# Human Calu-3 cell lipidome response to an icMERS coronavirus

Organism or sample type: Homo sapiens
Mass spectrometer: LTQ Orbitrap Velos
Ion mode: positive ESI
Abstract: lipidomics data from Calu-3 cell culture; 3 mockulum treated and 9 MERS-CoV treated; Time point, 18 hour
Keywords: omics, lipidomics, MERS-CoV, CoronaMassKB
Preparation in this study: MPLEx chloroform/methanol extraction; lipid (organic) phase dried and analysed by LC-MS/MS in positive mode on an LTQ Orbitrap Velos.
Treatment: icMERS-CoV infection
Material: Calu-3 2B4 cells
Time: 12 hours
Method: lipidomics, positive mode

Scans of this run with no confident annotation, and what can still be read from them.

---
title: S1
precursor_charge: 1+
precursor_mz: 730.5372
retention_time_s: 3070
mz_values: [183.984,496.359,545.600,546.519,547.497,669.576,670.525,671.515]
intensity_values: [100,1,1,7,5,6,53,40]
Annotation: Best ion formula, uncertain: C40H77NO8P+. A better scan would help confirm this. Some main peaks are unassigned, so the spectrum may be mixed.

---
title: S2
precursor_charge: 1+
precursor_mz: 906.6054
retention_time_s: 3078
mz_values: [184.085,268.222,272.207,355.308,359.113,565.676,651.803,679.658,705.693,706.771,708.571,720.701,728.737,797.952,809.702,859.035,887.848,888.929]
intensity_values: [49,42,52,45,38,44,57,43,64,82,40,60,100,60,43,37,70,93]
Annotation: Best ion formula, uncertain: C47H89NO13P+. A better scan would help confirm this. Some main peaks are unassigned, so the spectrum may be mixed.

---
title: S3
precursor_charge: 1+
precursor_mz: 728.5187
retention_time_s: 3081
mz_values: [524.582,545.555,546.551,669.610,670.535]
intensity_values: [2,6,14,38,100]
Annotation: Ion formula C38H76NNaO8P+; adduct and structure open. A better scan would help confirm this.

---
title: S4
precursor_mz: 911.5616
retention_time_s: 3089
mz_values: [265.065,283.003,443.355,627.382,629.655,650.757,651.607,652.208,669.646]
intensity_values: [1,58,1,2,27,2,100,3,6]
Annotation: C47H85NaO13P+; most likely C47H85O13P as [M+Na]+. No structure assigned. A better scan would help confirm this.

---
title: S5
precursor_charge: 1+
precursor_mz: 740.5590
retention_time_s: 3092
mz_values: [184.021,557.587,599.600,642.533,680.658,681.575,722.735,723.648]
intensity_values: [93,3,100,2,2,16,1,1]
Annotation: Best ion formula, uncertain: C42H79NO7P+. A better scan would help confirm this. Some main peaks are unassigned, so the spectrum may be mixed.

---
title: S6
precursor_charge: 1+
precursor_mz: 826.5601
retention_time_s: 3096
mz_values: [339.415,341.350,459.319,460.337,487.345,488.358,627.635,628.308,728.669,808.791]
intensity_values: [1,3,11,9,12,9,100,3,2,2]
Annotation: Ion formula C45H81NO10P+; adduct and structure open. A better scan would help confirm this.

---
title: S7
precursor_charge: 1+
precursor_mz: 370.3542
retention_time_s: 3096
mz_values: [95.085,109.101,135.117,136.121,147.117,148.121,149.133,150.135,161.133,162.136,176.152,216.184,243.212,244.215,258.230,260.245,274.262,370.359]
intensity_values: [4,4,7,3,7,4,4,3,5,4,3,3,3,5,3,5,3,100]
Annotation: Ion formula C27H45+; adduct and structure open. What was isolated is the M+1 isotope of that ion.

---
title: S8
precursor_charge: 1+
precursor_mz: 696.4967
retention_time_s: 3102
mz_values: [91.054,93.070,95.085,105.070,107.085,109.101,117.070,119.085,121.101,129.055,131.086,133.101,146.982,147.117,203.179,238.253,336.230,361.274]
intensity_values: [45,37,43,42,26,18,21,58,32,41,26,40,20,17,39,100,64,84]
label: ["C7H7+","C7H9+","C7H11+","C8H9+","C8H11+","C8H13+","C9H9+","C9H11+","C9H13+","C6H9O3+","C10H11+","C10H13+",null,"C11H15+","C15H23+","C16H32N+","C16H35NO4P+","C23H37O3+"]
Annotation: C39H71NO7P+; most likely C39H70NO7P as [M+H]+. No structure assigned.
